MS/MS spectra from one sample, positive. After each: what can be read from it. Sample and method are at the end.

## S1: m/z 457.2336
Other peaks: m/z 107.050 [C7H7O+],125.108 [C7H13N2+],143.119 [C7H15N2O+],292.154 [C16H22NO4+ (loss of C9H11NO2)],359.226,420.296,457.234 [C25H33N2O6+ precursor]
Main peaks: m/z 126.091 [C7H12NO+],144.102 [C7H14NO2+],206.118 [C12H16NO2+],291.170 [C16H23N2O3+ (loss of C9H10O3)],309.181 [C16H25N2O4+ (loss of C9H8O2)]
Annotation?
Ion formula probably C25H33N2O6+. Confidence 0.50. Retention 3.4 min.
Chance of each structure for C25H32N2O6 [M+H]+: O=C(O)CCCN(CCCNC(=O)CCc1ccc(O)cc1)C(=O)CCc1ccc(O)cc1 (in silico) (12%); other (88%)

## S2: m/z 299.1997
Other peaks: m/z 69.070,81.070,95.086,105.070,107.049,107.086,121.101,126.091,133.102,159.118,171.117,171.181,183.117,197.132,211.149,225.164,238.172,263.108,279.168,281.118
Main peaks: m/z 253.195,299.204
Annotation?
Precursor loses CH2O2 to 253.195. Low-mass fragments fit 171.117 C13H15+, 159.118 C12H15+, 133.102 C10H13+, 121.101 C9H13+, 107.086 C8H11+, 107.049 C7H7O+, 105.070 C8H9+, 95.086 C7H11+, 81.070 C6H9+, 69.070 C5H9+. No confident formula. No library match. Retention 3.3 min.

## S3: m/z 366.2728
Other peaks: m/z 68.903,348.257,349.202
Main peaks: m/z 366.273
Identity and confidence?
Composition C18H37N3NaO3+; not identified further. This ion alone may not settle the call. Retention 3.3 min.

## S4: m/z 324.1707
Other peaks: m/z 55.055,61.037,68.954,71.086,86.097 [C5H12N+],95.049 [C6H7O+],95.085 [C7H11+],96.081 [C6H10N+],127.169,137.107 [C8H13N2+ (loss of C11H9NO2)],146.059,147.095,182.117 [C10H16NO2+ (loss of C9H6N2)],184.169,195.113 [C10H15N2O2+ (loss of C9H7N)],237.092 [C16H13O2+ (loss of C3H9N3)],278.165 [C18H20N3+ (loss of CH2O2)]
Main peaks: m/z 113.107 [C6H13N2+],202.084,324.171 [C19H22N3O2+ precursor]
Which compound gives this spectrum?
Ion formula probably C19H22N3O2+. This scan alone may not settle the call. Confidence 0.81. Retention 3.2 min.
Chance of each structure for C19H21N3O2 [M+H]+: CC(O)C(CCc1cccc2ccccc12)n1cnc(C(N)=O)c1 (12%); other (88%)

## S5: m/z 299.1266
Other peaks: m/z 105.070 [C8H9+ (loss of C10H10O4)],107.086 [C8H11+ (loss of C10H8O4)],126.092,133.101,145.065 [C10H9O+ (loss of C8H10O3)],145.101 [C11H13+ (loss of C7H6O4)],157.102 [C12H13+ (loss of C6H6O4)],159.117 [C12H15+ (loss of C6H4O4)],161.060 [C10H9O2+ (loss of C8H10O2)],171.117 [C13H15+ (loss of C5H4O4)],175.076,179.070 [C10H11O3+ (loss of C8H8O)],197.134,202.084,205.086 [C12H13O3+ (loss of C6H6O)],211.148 [C16H19+ (loss of C2O4)],225.164,235.113 [C17H15O+ (loss of CH2O2 + H2O)],238.172,239.107 [C16H15O2+ (loss of C2H4O2)],264.110,282.121
Main peaks: m/z 107.049 [C7H7O+ (loss of C11H12O3)],133.065 [C9H9O+ (loss of C9H10O3)],187.076 [C12H11O2+ (loss of C6H8O2)],253.195,263.107 [C18H15O2+ (loss of 2 H2O)],281.117 [C18H17O3+ (loss of H2O)]
What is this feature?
Tentatively Enterolactone, O=C1OCC(Cc2cccc(O)c2)C1Cc1cccc(O)c1 or a related isomer (C18H18O4, [M+H]+). Confidence 0.64. Retention 3.3 min.
Chance of each structure for C18H18O4 [M+H]+: Enterolactone, O=C1OCC(Cc2cccc(O)c2)C1Cc1cccc(O)c1 (31%); 4,5-bis[(3-hydroxyphenyl)methyl]oxolan-3-one, O=C1COC(Cc2cccc(O)c2)C1Cc1cccc(O)c1 (3%); other (66%)

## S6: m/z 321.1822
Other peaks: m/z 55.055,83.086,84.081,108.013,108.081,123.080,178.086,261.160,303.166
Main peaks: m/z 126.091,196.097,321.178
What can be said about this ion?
Low-mass fragments fit 108.081 C7H10N+, 84.081 C5H10N+, 83.086 C6H11+, 55.055 C4H7+. No confident formula. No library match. Retention 3.2 min.

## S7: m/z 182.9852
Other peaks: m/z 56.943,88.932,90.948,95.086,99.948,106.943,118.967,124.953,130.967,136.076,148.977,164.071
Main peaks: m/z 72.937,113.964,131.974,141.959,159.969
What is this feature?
Likely inorganic or metal-containing ion. Confidence 0.80. Retention 3.2 min.

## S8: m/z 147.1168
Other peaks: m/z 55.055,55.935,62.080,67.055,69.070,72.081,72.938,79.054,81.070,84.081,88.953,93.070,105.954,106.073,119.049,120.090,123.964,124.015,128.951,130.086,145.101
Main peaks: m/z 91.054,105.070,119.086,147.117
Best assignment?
Precursor loses C2H4 to 119.086, C3H6 to 105.070, C4H8 to 91.054, C5H8 to 79.054. Low-mass fragments fit 119.086 C9H11+, 105.070 C8H9+, 91.054 C7H7+, 81.070 C6H9+, 79.054 C6H7+, 69.070 C5H9+, 67.055 C5H7+. No confident formula. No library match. Retention 3.4 min.

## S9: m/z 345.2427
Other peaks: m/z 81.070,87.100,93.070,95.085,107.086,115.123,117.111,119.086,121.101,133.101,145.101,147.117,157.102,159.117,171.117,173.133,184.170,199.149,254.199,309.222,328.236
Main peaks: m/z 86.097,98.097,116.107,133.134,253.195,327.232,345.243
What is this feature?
Precursor loses H2O to 327.232, 2 H2O to 309.222. Low-mass fragments fit 173.133 C13H17+, 171.117 C13H15+, 159.117 C12H15+, 157.102 C12H13+, 147.117 C11H15+, 145.101 C11H13+, 133.134 C6H17N2O+, 133.101 C10H13+, 121.101 C9H13+, 119.086 C9H11+, 116.107 C6H14NO+, 115.123 C6H15N2+, 107.086 C8H11+, 98.097 C6H12N+, 95.085 C7H11+, 93.070 C7H9+, 86.097 C5H12N+, 81.070 C6H9+. No confident formula. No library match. Retention 3.3 min.

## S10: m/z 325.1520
Other peaks: m/z 81.070 [C6H9+],86.096 [C5H12N+],96.081 [C6H10N+],116.071,146.058 [C7H9NNaO+ (loss of C10H13NO2)],184.073 [C10H11NNaO+ (loss of C7H11NO2)],184.170,203.087,225.018,225.102 [C14H13N2O+ (loss of C3H9NaO2)],243.032,261.069,262.044,281.164,284.058,289.180
Main peaks: m/z 113.107 [C6H13N2+],202.084 [C10H13NNaO2+ (loss of C7H9NO)],261.042,325.154 [C17H22N2NaO3+ precursor]
Identity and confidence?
Ion formula probably C17H22N2NaO3+. This scan alone may not settle the call. Confidence 0.73. Retention 3.2 min.

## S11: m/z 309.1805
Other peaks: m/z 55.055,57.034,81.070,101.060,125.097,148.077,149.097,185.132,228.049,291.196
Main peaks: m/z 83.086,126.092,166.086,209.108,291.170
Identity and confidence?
Ion formula probably C19H26NaO2+. This ion alone may not settle the call. Retention 3.3 min.

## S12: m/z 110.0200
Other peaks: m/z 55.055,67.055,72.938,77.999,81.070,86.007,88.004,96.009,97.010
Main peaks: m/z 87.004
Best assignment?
Probably not a sample metabolite as such: magnesium adduct ion, MgC2H4N3O+. This scan alone may not settle the call. Confidence 0.90. Retention 3.3 min.

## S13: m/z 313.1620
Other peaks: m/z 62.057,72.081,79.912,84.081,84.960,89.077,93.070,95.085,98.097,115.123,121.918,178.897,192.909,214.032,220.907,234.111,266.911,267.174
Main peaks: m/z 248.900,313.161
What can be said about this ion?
Low-mass fragments fit 115.123 C6H15N2+, 98.097 C6H12N+, 95.085 C7H11+, 93.070 C7H9+, 84.081 C5H10N+, 72.081 C4H10N+. No confident formula. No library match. Retention 3.2 min.

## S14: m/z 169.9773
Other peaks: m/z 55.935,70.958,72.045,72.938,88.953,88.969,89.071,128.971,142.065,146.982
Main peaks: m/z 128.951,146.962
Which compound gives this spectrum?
Likely inorganic or metal-containing ion. Confidence 0.80. Retention 3.2 min.

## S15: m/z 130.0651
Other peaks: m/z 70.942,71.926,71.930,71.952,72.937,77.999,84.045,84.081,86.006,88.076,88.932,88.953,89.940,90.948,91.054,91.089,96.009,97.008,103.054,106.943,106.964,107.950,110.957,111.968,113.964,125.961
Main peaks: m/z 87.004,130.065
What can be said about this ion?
Ion formula probably C9H8N+. This ion alone may not settle the call. Some main peaks are unassigned, so the spectrum may be mixed. Retention 3.2 min.

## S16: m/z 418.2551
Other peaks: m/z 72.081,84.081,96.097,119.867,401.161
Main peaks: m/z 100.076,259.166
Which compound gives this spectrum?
Low-mass fragments fit 100.076 C5H10NO+, 84.081 C5H10N+, 72.081 C4H10N+. Tentative formulas, best first: C19H36N3O7+ 0.09. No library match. Retention 3.2 min.

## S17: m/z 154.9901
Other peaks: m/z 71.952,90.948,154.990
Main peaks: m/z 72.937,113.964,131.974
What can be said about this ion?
Likely inorganic or metal-containing ion. Confidence 0.80. Retention 3.2 min.

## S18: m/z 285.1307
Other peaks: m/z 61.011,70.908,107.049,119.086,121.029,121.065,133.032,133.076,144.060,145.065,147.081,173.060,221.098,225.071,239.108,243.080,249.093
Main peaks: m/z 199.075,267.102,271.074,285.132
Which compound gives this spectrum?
Probably not a sample metabolite as such: calcium adduct ion, CaC12H25N2OS+. Confidence 0.51. Retention 3.1 min.

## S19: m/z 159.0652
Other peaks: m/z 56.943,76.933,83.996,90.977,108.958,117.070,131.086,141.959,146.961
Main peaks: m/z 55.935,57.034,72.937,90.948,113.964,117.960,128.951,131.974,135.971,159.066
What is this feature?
Ion formula probably C7H11O4+. This scan alone may not settle the call. Some main peaks are unassigned, so the spectrum may be mixed. Retention 3.3 min.

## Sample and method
Organism or sample type: Rattus norvegicus
MS platform: Q Exactive
Preparation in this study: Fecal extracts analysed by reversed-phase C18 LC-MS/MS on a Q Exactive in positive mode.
Treatment: prebiotic diet
Material: feces
Dataset: ONR Primary - Rat - fecal
Tags: ONR, Stool, metabolomics, sleep, GNPS
Repository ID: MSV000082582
